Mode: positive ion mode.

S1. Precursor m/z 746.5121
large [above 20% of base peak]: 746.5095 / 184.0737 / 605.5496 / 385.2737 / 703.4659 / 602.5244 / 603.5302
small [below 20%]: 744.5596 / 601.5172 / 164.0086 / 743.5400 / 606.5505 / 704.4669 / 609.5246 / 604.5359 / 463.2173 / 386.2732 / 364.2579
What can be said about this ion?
Tentative composition C41H74NNaO7P+. (p = 0.59). Observed at 12.0 min.
Annotated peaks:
- 164.0086 = C2H8NNaO4P+
- 385.2737 = C25H37O3+
- 703.4659 = C39H69NaO7P+
- 746.5095 = C41H74NNaO7P+ precursor

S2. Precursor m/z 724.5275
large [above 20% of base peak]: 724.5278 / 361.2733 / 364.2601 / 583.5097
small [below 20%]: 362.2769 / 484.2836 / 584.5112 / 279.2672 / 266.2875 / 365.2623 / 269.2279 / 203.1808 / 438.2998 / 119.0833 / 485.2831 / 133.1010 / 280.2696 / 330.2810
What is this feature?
Likely formula C41H74NO7P ([M+H]+, ion C41H75NO7P+). Class: Glycerophospholipids. A better scan would help confirm this. (p = 0.92). Observed at 12.0 min.
Annotated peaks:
- 279.2672 = C19H35O+
- 361.2733 = C23H37O3+
- 364.2601 = C18H39NO4P+
- 484.2836 = C25H43NO6P+
- 583.5097 = C39H67O3+
- 724.5278 = C41H75NO7P+ precursor

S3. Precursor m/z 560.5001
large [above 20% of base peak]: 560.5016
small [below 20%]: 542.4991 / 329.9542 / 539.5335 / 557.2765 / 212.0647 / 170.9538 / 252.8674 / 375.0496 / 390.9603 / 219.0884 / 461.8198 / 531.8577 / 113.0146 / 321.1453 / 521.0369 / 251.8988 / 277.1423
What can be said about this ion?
Composition C34H67NNaO3+; not identified further. This ion alone may not settle the call. Observed at 12.3 min.

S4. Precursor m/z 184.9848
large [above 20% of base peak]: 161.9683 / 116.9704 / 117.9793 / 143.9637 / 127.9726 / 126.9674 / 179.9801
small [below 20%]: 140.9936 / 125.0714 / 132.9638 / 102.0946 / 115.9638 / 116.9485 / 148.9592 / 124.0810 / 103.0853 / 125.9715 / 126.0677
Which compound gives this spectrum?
Likely inorganic or metal-containing ion. (p = 0.80). Observed at 12.2 min.

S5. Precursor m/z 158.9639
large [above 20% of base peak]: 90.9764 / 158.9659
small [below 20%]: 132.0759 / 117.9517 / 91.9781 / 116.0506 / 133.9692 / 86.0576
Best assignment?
Likely inorganic or metal-containing ion. (p = 0.80). Observed at 13.0 min.

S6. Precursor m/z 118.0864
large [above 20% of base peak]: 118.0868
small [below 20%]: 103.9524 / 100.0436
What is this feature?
Tentative composition C5H12NO2+. A better scan would help confirm this. Observed at 12.4 min.

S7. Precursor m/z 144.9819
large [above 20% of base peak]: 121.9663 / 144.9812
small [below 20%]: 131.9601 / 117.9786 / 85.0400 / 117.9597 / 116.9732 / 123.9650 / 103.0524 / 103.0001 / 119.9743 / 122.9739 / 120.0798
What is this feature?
Likely inorganic or metal-containing ion. (p = 0.80). Observed at 12.4 min.

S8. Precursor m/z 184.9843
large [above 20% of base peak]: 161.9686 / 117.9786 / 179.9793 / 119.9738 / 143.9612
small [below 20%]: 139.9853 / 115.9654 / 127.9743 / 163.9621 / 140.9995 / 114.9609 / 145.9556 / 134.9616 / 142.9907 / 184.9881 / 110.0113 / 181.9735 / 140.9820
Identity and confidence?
Likely inorganic or metal-containing ion. (p = 0.80). Observed at 12.8 min.

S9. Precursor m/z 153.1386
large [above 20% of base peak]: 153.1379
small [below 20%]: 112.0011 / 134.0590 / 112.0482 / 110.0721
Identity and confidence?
Composition C9H17N2+; not identified further. A better scan would help confirm this. Observed at 12.4 min.

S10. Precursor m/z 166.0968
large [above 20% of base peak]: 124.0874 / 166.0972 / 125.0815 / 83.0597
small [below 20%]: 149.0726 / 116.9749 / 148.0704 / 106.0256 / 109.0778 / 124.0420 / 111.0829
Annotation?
Likely formula C8H11N3O ([M+H]+, ion C8H12N3O+). A better scan would help confirm this. (p = 0.89). Observed at 12.2 min.
Annotated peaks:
- 83.0597 = C4H7N2+
- 124.0874 = C6H10N3+
- 166.0972 = C8H12N3O+ precursor

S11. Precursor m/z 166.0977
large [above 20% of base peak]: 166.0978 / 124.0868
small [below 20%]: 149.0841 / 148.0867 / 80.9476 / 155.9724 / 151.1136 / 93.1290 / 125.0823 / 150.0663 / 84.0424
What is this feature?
Likely formula C8H11N3O ([M+H]+, ion C8H12N3O+). A better scan would help confirm this. (p = 0.87). Observed at 12.8 min.
Annotated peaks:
- 124.0868 = C6H10N3+
- 148.0867 = C8H10N3+
- 150.0663 = C7H8N3O+
- 166.0978 = C8H12N3O+ precursor
Chance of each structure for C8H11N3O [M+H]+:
- N-(2,5-dimethylpyrimidin-4-yl)acetamide, CC(=O)Nc1nc(C)ncc1C (in silico): 0.06
- CC(=O)Nc1cnc(C)nc1C (in silico): 0.05
- 1-(4,6-dimethyl-1,3,5-triazin-2-yl)propan-2-one, CC(=O)Cc1nc(C)nc(C)n1: 0.03
- other: 0.86

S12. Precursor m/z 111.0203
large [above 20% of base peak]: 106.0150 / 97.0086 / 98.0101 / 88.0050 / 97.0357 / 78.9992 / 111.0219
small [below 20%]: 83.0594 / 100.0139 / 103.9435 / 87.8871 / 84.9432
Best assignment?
Tentative composition C2H8O3P+. A better scan would help confirm this. Much of the strong signal is not assigned to this ion. Observed at 12.8 min.

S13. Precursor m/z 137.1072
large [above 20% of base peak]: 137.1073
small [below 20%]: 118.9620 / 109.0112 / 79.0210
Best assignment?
Likely formula C8H12N2 ([M+H]+, ion C8H13N2+). Observed at 13.3 min.

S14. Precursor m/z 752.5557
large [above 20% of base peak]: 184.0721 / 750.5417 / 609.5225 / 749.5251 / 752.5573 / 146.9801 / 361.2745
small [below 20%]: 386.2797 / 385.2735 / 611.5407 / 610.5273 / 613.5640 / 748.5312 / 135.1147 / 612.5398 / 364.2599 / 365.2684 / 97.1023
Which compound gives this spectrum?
Tentative composition C43H79NO7P+. (p = 0.75). Observed at 12.0 min.
Annotated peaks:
- 184.0721 = C5H15NO4P+
- 361.2745 = C23H37O3+
- 364.2599 = C18H39NO4P+
- 365.2684 = C22H37O4+
- 385.2735 = C25H37O3+
- 386.2797 = C21H41NO3P+
- 611.5407 = C41H71O3+
- 752.5573 = C43H79NO7P+ precursor

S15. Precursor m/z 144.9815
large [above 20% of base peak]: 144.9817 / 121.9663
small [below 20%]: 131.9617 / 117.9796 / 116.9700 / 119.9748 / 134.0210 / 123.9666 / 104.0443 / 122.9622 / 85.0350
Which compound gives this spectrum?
Likely inorganic or metal-containing ion. (p = 0.80). Observed at 12.9 min.

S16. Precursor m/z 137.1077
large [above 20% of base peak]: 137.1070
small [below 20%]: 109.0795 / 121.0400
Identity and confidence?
Tentative composition C8H13N2+. A better scan would help confirm this. Observed at 12.3 min.

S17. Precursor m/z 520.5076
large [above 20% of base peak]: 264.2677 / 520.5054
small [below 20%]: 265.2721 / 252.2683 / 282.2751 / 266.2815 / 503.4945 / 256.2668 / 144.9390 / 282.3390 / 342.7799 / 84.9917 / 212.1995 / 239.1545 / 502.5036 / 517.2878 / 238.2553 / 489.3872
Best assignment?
Composition C34H66NO2+; not identified further. A better scan would help confirm this. (p = 0.98). Observed at 12.3 min.
Annotated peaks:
- 252.2683 = C17H34N+
- 264.2677 = C18H34N+
- 520.5054 = C34H66NO2+ precursor

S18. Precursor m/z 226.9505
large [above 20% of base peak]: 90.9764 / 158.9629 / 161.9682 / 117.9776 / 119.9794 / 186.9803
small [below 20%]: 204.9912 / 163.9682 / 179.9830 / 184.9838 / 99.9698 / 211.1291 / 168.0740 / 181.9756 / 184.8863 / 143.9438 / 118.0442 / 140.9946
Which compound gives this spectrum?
Likely inorganic or metal-containing ion. (p = 0.80). Observed at 12.6 min.

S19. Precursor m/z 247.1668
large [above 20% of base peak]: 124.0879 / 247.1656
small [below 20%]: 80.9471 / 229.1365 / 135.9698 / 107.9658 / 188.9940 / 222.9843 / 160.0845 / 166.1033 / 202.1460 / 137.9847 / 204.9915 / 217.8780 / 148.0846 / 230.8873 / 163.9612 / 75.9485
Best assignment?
Tentative composition C12H19N6+. A better scan would help confirm this. Observed at 12.7 min.

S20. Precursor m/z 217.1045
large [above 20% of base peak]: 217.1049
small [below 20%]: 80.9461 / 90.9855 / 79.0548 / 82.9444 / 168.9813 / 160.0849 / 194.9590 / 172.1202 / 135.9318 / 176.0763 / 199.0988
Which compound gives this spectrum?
Likely inorganic or metal-containing ion. A better scan would help confirm this. (p = 0.78). Observed at 13.0 min.

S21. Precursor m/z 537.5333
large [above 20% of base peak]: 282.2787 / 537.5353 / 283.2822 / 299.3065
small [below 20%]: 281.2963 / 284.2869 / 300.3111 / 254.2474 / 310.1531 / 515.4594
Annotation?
Likely formula C34H68N2O2 ([M+H]+, ion C34H69N2O2+). A better scan would help confirm this. (p = 0.75). Observed at 12.9 min.
Annotated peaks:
- 282.2787 = C18H36NO+
- 299.3065 = C18H39N2O+
- 537.5353 = C34H69N2O2+ precursor
Chance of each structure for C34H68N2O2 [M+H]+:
- N-[2-(hexadecanoylamino)ethyl]hexadecanamide, CCCCCCCCCCCCCCCC(=O)NCCNC(=O)CCCCCCCCCCCCCCC: 0.27
- 2-hexyl-N-[2-(2-hexyldecanoylamino)ethyl]decanamide, CCCCCCCCC(CCCCCC)C(=O)NCCNC(=O)C(CCCCCC)CCCCCCCC: 0.03
- other: 0.70

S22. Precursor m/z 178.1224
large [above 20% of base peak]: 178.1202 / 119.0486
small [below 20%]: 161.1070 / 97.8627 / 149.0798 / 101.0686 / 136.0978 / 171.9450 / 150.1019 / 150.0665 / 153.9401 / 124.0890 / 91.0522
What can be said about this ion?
Neutral losses: C3H9N to 119.0486. By mass alone: 150.1019 C8H12N3+. No confident formula. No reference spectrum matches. Observed at 13.0 min.

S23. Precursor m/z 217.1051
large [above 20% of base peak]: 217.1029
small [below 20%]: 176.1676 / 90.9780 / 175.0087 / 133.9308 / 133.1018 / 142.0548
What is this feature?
Likely inorganic or metal-containing ion. A better scan would help confirm this. (p = 0.77). Observed at 12.4 min.

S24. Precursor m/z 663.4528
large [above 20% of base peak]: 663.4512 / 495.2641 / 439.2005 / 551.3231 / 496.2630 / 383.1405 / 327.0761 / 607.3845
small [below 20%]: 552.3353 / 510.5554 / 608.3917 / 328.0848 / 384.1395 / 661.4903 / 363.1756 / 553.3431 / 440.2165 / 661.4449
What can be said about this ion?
Likely Tris(2,4-di-tert-butylphenyl)phosphate, CC(C)(C)c1ccc(OP(=O)(Oc2ccc(C(C)(C)C)cc2C(C)(C)C)Oc2ccc(C(C)(C)C)cc2C(C)(C)C)c(C(C)(C)C)c1 or a close isomer (C42H63O4P, [M+H]+). (p = 0.72). Observed at 13.3 min.
Annotated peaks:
- 327.0761 = C18H16O4P+
- 328.0848 = C18H17O4P+•
- 383.1405 = C22H24O4P+
- 439.2005 = C26H32O4P+
- 495.2641 = C30H40O4P+
- 552.3353 = C34H49O4P+•
- 553.3431 = C34H50O4P+
- 663.4512 = C42H64O4P+ precursor
Chance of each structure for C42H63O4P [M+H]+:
- Tris(2,4-di-tert-butylphenyl)phosphate, CC(C)(C)c1ccc(OP(=O)(Oc2ccc(C(C)(C)C)cc2C(C)(C)C)Oc2ccc(C(C)(C)C)cc2C(C)(C)C)c(C(C)(C)C)c1: 0.45
- other: 0.55

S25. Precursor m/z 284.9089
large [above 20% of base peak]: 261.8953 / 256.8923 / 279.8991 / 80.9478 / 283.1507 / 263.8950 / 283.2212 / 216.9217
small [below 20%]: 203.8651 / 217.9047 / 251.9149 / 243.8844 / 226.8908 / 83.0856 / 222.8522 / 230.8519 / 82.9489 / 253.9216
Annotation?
Likely inorganic or metal-containing ion. (p = 0.65). Observed at 12.7 min.

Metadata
Source: Mus musculus
Acquired on: maXis
This injection: health: autism spectrum disorder model
Study: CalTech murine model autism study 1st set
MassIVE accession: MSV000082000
